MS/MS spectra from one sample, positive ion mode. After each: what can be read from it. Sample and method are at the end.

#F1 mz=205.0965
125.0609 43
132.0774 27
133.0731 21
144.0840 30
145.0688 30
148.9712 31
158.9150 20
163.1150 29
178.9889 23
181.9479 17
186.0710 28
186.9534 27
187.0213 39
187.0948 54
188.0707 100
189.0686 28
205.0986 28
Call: Ion formula probably C11H13N2O2+. This scan alone may not settle the call. Some main peaks are unassigned, so the spectrum may be mixed. Eluted at 97 s.

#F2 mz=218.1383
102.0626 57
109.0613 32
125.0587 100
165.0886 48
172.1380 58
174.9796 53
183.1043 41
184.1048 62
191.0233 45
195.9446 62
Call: Ion formula probably C10H20NO4+. This scan alone may not settle the call. Some main peaks are unassigned, so the spectrum may be mixed. Eluted at 114 s.

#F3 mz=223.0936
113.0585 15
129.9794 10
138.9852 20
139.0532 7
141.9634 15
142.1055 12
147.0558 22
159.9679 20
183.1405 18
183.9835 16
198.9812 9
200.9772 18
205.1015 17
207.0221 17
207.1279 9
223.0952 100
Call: Ion formula probably C10H16NaO4+. Another ion of the same compound would help confirm this. Some main peaks are unassigned, so the spectrum may be mixed. Eluted at 127 s.

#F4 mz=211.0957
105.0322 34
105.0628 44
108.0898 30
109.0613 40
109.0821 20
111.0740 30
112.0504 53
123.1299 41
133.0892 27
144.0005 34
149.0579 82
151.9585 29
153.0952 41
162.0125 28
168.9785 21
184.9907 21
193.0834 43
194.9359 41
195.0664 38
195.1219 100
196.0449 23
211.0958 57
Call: Ion formula probably C11H15O4+. This scan alone may not settle the call. Some main peaks are unassigned, so the spectrum may be mixed. Eluted at 121 s.

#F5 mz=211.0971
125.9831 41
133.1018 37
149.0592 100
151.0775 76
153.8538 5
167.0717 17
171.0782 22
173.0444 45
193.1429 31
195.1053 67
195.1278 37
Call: Ion formula probably C11H15O4+. Some main peaks are unassigned, so the spectrum may be mixed. Eluted at 125 s.

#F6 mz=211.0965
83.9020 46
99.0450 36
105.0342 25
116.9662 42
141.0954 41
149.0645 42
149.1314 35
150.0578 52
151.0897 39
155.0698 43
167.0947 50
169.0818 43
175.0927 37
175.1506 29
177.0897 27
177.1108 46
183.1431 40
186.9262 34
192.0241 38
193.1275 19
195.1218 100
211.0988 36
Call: Ion formula probably C11H15O4+. This scan alone may not settle the call. Some main peaks are unassigned, so the spectrum may be mixed. Eluted at 113 s.

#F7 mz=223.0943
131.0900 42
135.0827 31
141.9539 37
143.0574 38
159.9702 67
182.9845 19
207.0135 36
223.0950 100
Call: Ion formula probably C10H16NaO4+. Another ion of the same compound would help confirm this. Some main peaks are unassigned, so the spectrum may be mixed. Eluted at 118 s.

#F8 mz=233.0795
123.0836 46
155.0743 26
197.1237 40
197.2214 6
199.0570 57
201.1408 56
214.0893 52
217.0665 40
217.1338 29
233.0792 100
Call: Ion formula probably C11H14NaO4+. This scan alone may not settle the call. Some main peaks are unassigned, so the spectrum may be mixed. Eluted at 128 s.

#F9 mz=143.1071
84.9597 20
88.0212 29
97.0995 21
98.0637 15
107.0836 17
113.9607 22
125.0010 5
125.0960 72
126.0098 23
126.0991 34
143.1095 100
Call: Precursor loses H2O to 125.0960. Low-mass fragments fit 125.0960 C8H13O+. Formula: undetermined. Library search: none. Eluted at 99 s.

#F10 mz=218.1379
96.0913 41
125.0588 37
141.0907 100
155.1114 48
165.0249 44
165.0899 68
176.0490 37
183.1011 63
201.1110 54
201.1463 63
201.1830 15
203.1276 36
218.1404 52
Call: Precursor loses NH3 to 201.1110, H2O + NH3 to 183.1011. Formula: undetermined. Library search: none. Eluted at 119 s.

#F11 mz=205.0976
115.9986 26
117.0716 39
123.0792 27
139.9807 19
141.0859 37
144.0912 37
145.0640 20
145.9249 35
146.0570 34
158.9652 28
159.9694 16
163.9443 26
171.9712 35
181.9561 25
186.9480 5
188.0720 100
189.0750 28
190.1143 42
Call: Ion formula probably C11H13N2O2+. Some main peaks are unassigned, so the spectrum may be mixed. Eluted at 89 s.

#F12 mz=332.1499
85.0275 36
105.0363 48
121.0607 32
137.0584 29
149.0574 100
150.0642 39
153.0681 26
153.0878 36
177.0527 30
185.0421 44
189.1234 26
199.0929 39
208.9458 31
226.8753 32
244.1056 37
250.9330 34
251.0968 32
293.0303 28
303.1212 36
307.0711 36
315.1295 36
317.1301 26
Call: Ion formula probably C18H22NO5+. Some main peaks are unassigned, so the spectrum may be mixed. Eluted at 134 s.

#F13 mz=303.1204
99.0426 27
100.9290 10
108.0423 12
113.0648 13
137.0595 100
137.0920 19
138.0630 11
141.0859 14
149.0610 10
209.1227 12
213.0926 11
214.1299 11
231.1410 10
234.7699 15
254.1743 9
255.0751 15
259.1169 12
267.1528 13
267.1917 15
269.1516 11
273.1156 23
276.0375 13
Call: Ion formula probably C15H20NaO5+. Some main peaks are unassigned, so the spectrum may be mixed. Eluted at 137 s.

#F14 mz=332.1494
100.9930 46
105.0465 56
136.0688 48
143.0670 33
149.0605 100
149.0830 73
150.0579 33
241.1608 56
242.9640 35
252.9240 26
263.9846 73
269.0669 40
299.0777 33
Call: Ion formula C18H22NO5+; adduct and structure open. This scan alone may not settle the call. Some main peaks are unassigned, so the spectrum may be mixed. Eluted at 87 s.

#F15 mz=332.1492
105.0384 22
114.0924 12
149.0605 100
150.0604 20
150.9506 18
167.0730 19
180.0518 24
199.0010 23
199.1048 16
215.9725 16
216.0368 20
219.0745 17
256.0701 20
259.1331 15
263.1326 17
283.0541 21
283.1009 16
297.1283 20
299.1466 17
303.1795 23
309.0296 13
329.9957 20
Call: Ion formula probably C18H22NO5+. This scan alone may not settle the call. Some main peaks are unassigned, so the spectrum may be mixed. Eluted at 130 s.

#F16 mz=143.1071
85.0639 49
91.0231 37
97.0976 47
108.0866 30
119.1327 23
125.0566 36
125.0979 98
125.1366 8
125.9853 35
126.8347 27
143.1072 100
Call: C8H15O2+; most likely C8H14O2 as [M+H]+. No structure assigned. Eluted at 102 s.

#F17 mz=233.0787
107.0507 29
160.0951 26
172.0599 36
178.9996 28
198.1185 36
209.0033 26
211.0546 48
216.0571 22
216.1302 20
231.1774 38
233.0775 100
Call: Ion formula probably C11H14NaO4+. Another ion of the same compound would help confirm this. Some main peaks are unassigned, so the spectrum may be mixed. Eluted at 92 s.

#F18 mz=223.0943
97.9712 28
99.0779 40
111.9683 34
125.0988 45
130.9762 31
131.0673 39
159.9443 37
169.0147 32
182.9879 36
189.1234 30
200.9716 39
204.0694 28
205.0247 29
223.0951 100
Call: Ion formula probably C10H16NaO4+. Another ion of the same compound would help confirm this. Some main peaks are unassigned, so the spectrum may be mixed. Eluted at 120 s.

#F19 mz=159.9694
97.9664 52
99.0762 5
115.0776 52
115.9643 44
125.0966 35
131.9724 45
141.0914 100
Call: Formula: undetermined. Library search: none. Eluted at 109 s.

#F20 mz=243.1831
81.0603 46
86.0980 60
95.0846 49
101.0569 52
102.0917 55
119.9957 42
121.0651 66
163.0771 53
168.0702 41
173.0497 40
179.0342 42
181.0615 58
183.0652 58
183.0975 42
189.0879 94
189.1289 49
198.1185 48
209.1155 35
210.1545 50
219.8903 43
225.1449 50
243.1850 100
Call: Low-mass fragments fit 102.0917 C5H12NO+. Formula: undetermined. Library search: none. Eluted at 128 s.

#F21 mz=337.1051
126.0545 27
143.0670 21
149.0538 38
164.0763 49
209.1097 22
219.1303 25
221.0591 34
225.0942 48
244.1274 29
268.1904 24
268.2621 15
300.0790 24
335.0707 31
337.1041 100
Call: Ion formula probably C18H18NaO5+. Another ion of the same compound would help confirm this. Some main peaks are unassigned, so the spectrum may be mixed. Eluted at 133 s.

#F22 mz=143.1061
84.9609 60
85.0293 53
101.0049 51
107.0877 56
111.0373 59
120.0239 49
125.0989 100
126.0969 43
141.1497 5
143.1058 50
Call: Ion formula C8H15O2+; adduct and structure open. This scan alone may not settle the call. Eluted at 106 s.

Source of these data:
Sample origin: Homo sapiens
Mass spectrometer: maXis
Sample: material: skin swab; method: C18 reverse phase, ESI positive, maXis; extract: ethanol-water (1:1); clinical group: healthy
Title: Metabolites of psoriasis vs healthy skin Pilot study
